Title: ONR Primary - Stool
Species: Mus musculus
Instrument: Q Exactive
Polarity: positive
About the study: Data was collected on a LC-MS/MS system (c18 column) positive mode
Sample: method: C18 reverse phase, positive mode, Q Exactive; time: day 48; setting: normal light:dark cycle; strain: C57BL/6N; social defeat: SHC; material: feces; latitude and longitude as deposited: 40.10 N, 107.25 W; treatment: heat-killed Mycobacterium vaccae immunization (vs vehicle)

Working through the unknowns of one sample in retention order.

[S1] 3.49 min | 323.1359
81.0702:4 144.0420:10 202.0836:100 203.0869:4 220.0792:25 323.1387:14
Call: Ion formula probably C17H20N2NaO3+. This ion alone may not settle the call.
Peak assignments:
  323.1387: precursor
  202.0836: C10H13NNaO2+
  144.0420: C7H7NNaO+
  81.0702: C6H9+

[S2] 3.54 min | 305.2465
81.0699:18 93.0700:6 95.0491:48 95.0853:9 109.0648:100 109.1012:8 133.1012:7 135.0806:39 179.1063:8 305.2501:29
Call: Ion formula probably C20H33O2+.
Peak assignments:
  305.2501: precursor
  179.1063: C11H15O2+
  135.0806: C9H11O+
  133.1012: C10H13+
  109.1012: C8H13+
  109.0648: C7H9O+
  95.0853: C7H11+
  95.0491: C6H7O+
  93.0700: C7H9+
  81.0699: C6H9+

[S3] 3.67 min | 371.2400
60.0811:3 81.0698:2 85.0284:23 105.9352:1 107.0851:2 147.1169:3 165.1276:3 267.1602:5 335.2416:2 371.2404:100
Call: Low-mass fragments fit 165.1276 C11H17O+, 147.1169 C11H15+, 107.0851 C8H11+, 85.0284 C4H5O2+, 81.0698 C6H9+, 60.0811 C3H10N+. Formula: undetermined. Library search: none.

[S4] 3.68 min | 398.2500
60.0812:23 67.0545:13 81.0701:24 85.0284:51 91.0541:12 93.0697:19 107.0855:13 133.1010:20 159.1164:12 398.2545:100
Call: Low-mass fragments fit 159.1164 C12H15+, 133.1010 C10H13+, 107.0855 C8H11+, 93.0697 C7H9+, 91.0541 C7H7+, 85.0284 C4H5O2+, 81.0701 C6H9+, 67.0545 C5H7+, 60.0812 C3H10N+. Formula: undetermined. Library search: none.

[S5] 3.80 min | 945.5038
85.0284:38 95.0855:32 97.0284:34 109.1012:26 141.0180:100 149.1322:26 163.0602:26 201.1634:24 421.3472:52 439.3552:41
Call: Ion C47H77O19+, likely [M+H]+ of C47H76O19; structure open.
Peak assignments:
  439.3552: C30H47O2+
  421.3472: C30H45O+
  201.1634: C15H21+
  163.0602: C6H11O5+
  149.1322: C11H17+
  141.0180: C6H5O4+
  109.1012: C8H13+
  97.0284: C5H5O2+
  95.0855: C7H11+
  85.0284: C4H5O2+
Possible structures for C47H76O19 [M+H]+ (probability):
  Kudzusaponin SA2, CC1(C)CC2C3=CCC4C5(C)CCC(OC6OC(C(=O)O)C(O)C(O)C6OC6OC(CO)C(O)C(O)C6O)C(C)(CO)C5CCC4(C)C3(C)CCC2(C)C(OC2OCC(O)C(O)C2O)C1O, p=0.15
  none of these, p=0.85

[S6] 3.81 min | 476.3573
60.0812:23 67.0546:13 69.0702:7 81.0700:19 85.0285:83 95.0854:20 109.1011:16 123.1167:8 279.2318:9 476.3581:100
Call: Tentatively the lipid CAR 18:0;O3 (C25H49NO7, [M+H]+).
Peak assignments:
  476.3581: precursor
  123.1167: C9H15+
  109.1011: C8H13+
  95.0854: C7H11+
  85.0285: C4H5O2+
  81.0700: C6H9+
  69.0702: C5H9+
  67.0546: C5H7+
  60.0812: C3H10N+

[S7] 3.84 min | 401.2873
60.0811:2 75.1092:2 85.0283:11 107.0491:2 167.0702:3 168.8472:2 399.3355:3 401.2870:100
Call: Low-mass fragments fit 107.0491 C7H7O+, 85.0283 C4H5O2+, 60.0811 C3H10N+. Formula: undetermined. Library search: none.

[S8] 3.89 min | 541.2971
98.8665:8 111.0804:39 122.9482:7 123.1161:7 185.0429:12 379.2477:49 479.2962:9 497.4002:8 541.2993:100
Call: Low-mass fragments fit 123.1161 C9H15+, 111.0804 C7H11O+. Formula: undetermined. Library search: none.

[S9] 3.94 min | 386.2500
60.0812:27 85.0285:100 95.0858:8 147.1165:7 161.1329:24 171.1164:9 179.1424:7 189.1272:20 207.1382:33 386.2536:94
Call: Low-mass fragments fit 171.1164 C13H15+, 161.1329 C12H17+, 147.1165 C11H15+, 95.0858 C7H11+, 85.0285 C4H5O2+, 60.0812 C3H10N+. Formula: undetermined. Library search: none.

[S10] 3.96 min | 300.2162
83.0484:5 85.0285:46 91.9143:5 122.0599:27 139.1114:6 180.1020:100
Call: Low-mass fragments fit 85.0285 C4H5O2+. Formula candidates: C16H30NO4+, score 0.27. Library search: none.

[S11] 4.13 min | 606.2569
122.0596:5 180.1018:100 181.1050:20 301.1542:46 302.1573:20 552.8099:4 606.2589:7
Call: Formula candidates: C34H37N3NaO6+, score 0.11. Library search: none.

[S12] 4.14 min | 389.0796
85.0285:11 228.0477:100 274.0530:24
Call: Formula candidates: C18H17N2O6S+, score 0.88. If right, neutral C18H16N2O6S, [M+H]+. If C18H17N2O6S+: peaks explained: 274.0530 C14H12NO3S+, 228.0477 C13H10NOS+, 85.0285 C4H5O2+. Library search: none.

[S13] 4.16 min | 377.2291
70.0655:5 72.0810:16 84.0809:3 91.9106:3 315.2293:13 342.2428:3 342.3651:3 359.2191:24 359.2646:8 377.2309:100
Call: Losses from the precursor: H2O to 359.2191. Low-mass fragments fit 84.0809 C5H10N+, 72.0810 C4H10N+, 70.0655 C4H8N+. Formula candidates: C17H33N2O7+, score 0.27. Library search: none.

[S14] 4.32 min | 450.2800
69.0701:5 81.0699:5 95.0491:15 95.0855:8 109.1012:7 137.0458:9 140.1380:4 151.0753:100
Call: Low-mass fragments fit 137.0458 C5H5N4O+, 109.1012 C8H13+, 95.0855 C7H11+, 95.0491 C6H7O+, 81.0699 C6H9+, 69.0701 C5H9+. Formula: undetermined. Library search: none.

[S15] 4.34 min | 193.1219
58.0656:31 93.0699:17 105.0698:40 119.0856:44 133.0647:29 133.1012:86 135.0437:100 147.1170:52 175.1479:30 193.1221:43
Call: [M+H-H2O]+ of C12H18O3; a weak lead is Jasmonic acid, CCC=CCC1C(=O)CCC1CC(=O)O or something close to it.
Peak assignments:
  193.1221: precursor
  147.1170: C11H15+ loss of CH2O2
  135.0437: C8H7O2+ loss of C4H10
  133.1012: C10H13+ loss of C2H4O2
  133.0647: C9H9O+ loss of C3H8O
  119.0856: C9H11+ loss of C3H6O2
  105.0698: C8H9+ loss of C4H8O2
  93.0699: C7H9+
Possible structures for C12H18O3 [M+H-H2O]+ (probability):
  Jasmonic acid, CCC=CCC1C(=O)CCC1CC(=O)O, p=0.14
  none of these, p=0.86

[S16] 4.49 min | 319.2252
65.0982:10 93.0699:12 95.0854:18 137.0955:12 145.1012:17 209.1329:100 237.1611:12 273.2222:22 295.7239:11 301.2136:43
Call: The ion is C20H31O3+. A better scan would help confirm this.

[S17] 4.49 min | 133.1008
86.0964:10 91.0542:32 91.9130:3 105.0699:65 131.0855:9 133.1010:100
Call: Losses from the precursor: C2H4 to 105.0699, C3H6 to 91.0542. Low-mass fragments fit 131.0855 C10H11+, 105.0699 C8H9+, 91.0542 C7H7+. Formula: undetermined. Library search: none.

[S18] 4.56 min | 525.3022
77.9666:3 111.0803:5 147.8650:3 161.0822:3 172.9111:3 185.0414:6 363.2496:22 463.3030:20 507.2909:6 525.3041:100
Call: Ion formula probably C26H46NaO9+.
Peak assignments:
  525.3041: precursor
  507.2909: C26H44NaO8+ loss of H2O
  463.3030: C25H44NaO6+ loss of CH2O3
  363.2496: C20H36NaO4+
  185.0414: C6H10NaO5+
  111.0803: C7H11O+

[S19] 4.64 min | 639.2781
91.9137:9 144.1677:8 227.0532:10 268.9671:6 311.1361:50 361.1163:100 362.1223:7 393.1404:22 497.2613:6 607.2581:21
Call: Ion C34H40N4NaO7+, likely [M+Na]+ of C34H40N4O7; structure open. This ion alone may not settle the call.
Peak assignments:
  361.1163: C19H18N2NaO4+

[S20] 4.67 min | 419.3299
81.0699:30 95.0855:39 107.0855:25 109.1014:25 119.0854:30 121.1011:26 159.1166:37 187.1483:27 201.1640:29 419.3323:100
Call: Ion formula probably C30H43O+.
Peak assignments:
  419.3323: precursor
  201.1640: C15H21+
  187.1483: C14H19+
  159.1166: C12H15+
  121.1011: C9H13+
  119.0854: C9H11+
  109.1014: C8H13+
  107.0855: C8H11+
  95.0855: C7H11+
  81.0699: C6H9+

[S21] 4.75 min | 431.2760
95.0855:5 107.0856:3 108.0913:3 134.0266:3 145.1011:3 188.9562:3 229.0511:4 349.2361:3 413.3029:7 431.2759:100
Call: The ion is C24H40NaO5+. A better scan would help confirm this.

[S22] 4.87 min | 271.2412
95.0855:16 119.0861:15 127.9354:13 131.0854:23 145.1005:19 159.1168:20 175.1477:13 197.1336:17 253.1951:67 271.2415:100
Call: The ion is C20H31+. This ion alone may not settle the call.

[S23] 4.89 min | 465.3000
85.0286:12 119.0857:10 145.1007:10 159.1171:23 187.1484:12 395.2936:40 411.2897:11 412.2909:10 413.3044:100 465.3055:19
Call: Ion formula probably C30H41O4+.
Peak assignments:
  411.2897: C27H39O3+ loss of C3H2O
  395.2936: C27H39O2+ loss of C3H2O2
  187.1484: C14H19+
  159.1171: C12H15+
  145.1007: C11H13+
  119.0857: C9H11+
  85.0286: C4H5O2+

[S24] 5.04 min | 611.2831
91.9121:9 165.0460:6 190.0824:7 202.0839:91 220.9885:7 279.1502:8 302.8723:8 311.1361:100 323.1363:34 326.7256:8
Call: Ion C33H40N4NaO6+, likely [M+Na]+ of C33H40N4O6; structure open. This ion alone may not settle the call.
Peak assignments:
  279.1502: C18H19N2O+
  202.0839: C10H13NNaO2+
  190.0824: C6H12N3O4+

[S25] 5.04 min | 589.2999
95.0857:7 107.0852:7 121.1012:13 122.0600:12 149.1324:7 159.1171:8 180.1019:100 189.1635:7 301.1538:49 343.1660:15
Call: Ion C33H41N4O6+, likely [M+H]+ of C33H40N4O6; structure open. Class: Tetrapyrroles and derivatives.
Peak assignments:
  343.1660: C19H23N2O4+
  301.1538: C17H21N2O3+
  189.1635: C14H21+
  180.1019: C10H14NO2+
  159.1171: C12H15+
  149.1324: C11H17+
  122.0600: C7H8NO+
  121.1012: C9H13+
  107.0852: C8H11+
  95.0857: C7H11+
Possible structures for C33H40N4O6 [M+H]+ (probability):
  C=CC1=C(C)C(Cc2[nH]c(Cc3[nH]c(CC4NC(=O)C(C)=C4C=C)c(C)c3CCC(=O)O)c(CCC(=O)O)c2C)NC1=O, p=0.22
  CCC1=C(C)C(=O)NC1=Cc1[nH]c(Cc2[nH]c(C=C3NC(=O)C(C)=C3CC)c(C)c2CCC(=O)O)c(CCC(=O)O)c1C, p=0.03
  C=CC1=C(C)C(Cc2[nH]c(Cc3[nH]c(CC4NC(=O)C(C=C)=C4C)c(C)c3CCC(=O)O)c(CCC(=O)O)c2C)NC1=O (in silico), p=0.03
  none of these, p=0.72

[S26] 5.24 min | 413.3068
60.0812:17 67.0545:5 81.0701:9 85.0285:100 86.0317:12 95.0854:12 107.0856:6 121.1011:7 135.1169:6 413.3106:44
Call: The ion is C27H41O3+. A better scan would help confirm this.
Peak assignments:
  135.1169: C10H15+
  121.1011: C9H13+
  107.0856: C8H11+
  95.0854: C7H11+
  85.0285: C4H5O2+
  81.0701: C6H9+
  67.0545: C5H7+
Possible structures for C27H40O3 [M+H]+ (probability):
  Calcipotriol, C=C1C(=CC=C2CCCC3(C)C2CCC3C(C)C=CC(O)C2CC2)CC(O)CC1O, p=0.32
  none of these, p=0.68

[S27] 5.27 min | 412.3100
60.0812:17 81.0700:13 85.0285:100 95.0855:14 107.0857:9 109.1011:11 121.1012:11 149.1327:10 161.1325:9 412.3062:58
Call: Low-mass fragments fit 161.1325 C12H17+, 149.1327 C11H17+, 121.1012 C9H13+, 109.1011 C8H13+, 107.0857 C8H11+, 95.0855 C7H11+, 85.0285 C4H5O2+, 81.0700 C6H9+, 60.0812 C3H10N+. Formula: undetermined. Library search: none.

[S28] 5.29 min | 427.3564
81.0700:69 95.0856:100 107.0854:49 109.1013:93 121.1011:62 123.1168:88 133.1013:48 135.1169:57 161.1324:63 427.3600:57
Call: Formula candidates: C29H47O2+, score 0.89. If C29H47O2+: fragments: 161.1324 C12H17+, 135.1169 C10H15+, 133.1013 C10H13+, 123.1168 C9H15+, 121.1011 C9H13+, 109.1013 C8H13+, 107.0854 C8H11+, 95.0856 C7H11+, 81.0700 C6H9+. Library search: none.

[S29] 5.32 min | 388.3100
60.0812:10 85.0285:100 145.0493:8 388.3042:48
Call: Low-mass fragments fit 85.0285 C4H5O2+, 60.0812 C3H10N+. Formula: undetermined. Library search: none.

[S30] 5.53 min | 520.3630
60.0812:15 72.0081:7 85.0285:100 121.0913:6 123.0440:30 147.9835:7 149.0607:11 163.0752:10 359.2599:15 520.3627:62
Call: Ion C30H50NO6+, likely [M+H]+ of C30H49NO6; structure open.
Peak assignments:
  520.3627: precursor
  163.0752: C10H11O2+
  149.0607: C9H9O2+
  123.0440: C7H7O2+
  85.0285: C4H5O2+
  72.0081: C2H2NO2+
  60.0812: C3H10N+
Possible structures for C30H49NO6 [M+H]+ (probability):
  C[N+](C)(C)CC(CC(=O)[O-])OC(=O)CCCCCC=CCCCCCCCCCc1cc(O)cc(O)c1 (in silico), p=0.18
  none of these, p=0.82

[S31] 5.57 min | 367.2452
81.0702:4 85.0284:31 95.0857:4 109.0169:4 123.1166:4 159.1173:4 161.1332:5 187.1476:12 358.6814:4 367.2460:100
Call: Ion formula probably C19H36NaO5+. This ion alone may not settle the call.
Peak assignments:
  367.2460: precursor
  187.1476: C14H19+
  161.1332: C12H17+
  159.1173: C12H15+
  123.1166: C9H15+
  95.0857: C7H11+
  85.0284: C4H5O2+
  81.0702: C6H9+

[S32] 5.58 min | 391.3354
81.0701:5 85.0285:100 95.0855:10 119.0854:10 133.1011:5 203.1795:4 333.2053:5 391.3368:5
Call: Low-mass fragments fit 119.0854 C9H11+, 95.0855 C7H11+, 85.0285 C4H5O2+. Formula: undetermined. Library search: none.

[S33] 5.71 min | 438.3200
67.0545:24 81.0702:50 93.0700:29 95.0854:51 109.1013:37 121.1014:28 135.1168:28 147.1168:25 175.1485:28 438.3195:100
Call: Formula candidates: C25H44NO5+, score 0.90. If C25H44NO5+: assigned ions: 175.1485 C13H19+, 147.1168 C11H15+, 135.1168 C10H15+, 121.1014 C9H13+, 109.1013 C8H13+, 95.0854 C7H11+, 93.0700 C7H9+, 81.0702 C6H9+, 67.0545 C5H7+. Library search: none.

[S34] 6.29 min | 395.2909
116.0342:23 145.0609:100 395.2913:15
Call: Low-mass fragments fit 145.0609 C5H9N2O3+, 116.0342 C4H6NO3+. Formula candidates: C22H39N2O4+, score 0.42. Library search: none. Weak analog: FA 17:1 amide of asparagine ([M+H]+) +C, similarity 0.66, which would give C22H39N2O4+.
